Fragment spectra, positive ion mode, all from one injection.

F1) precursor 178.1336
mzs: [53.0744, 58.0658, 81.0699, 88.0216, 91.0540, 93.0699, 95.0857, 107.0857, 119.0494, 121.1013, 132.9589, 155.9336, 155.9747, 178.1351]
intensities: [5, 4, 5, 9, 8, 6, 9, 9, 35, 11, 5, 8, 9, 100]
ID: Best ion formula, uncertain: C10H16N3+. This scan alone may not settle the call. Elutes at 465 s.

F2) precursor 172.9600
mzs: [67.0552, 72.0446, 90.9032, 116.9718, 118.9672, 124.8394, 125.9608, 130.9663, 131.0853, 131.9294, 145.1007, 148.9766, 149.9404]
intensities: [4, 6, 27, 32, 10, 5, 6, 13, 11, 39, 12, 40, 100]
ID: Reads as inorganic or metal-containing ion. Elutes at 467 s.

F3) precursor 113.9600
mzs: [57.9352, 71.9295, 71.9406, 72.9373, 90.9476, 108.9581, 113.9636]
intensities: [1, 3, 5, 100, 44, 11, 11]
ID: Reads as inorganic or metal-containing ion. Elutes at 467 s.

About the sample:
Species: Homo sapiens
Instrument: Q Exactive
Sample: treatment: baseline (normal sleep); method: C18 reverse phase, positive mode, Q Exactive; time: visit 1; extract: ethanol-water (9:1); material: stool
Title: ONR Primary - Stool
